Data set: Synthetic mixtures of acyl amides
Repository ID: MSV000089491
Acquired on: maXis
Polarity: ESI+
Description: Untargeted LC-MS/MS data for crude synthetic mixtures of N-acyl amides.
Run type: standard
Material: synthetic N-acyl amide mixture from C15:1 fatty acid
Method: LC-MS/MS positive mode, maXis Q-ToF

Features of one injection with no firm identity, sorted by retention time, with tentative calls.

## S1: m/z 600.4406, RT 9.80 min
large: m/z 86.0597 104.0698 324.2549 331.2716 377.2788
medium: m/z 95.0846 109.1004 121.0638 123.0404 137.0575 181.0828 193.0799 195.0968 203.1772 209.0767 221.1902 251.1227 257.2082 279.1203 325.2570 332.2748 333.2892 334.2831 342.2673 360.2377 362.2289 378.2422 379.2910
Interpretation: Small ions: 109.1004 C8H13+, 86.0597 C4H8NO+. No formula scored well. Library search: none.

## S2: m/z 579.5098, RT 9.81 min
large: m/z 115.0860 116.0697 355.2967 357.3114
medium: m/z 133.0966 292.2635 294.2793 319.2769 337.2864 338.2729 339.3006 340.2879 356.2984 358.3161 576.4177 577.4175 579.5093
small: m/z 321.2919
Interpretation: Ion formula probably C35H67N2O4+. Likely class: Carboxylic acids and derivatives.
Peak formulas, by exact mass: 115.0860 = C5H11N2O+; 116.0697 = C5H10NO2+; 133.0966 = C5H13N2O2+; 292.2635 = C19H34NO+; 294.2793 = C19H36NO+; 339.3006 = C20H39N2O2+; 357.3114 = C20H41N2O3+; 579.5093 = C35H67N2O4+ (precursor)

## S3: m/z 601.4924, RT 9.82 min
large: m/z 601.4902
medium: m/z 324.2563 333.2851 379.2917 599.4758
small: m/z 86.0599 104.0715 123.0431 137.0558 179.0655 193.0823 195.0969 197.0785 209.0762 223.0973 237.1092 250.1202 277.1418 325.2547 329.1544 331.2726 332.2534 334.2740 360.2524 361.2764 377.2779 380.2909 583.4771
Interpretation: Small ions: 86.0599 C4H8NO+. No formula scored well. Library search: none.
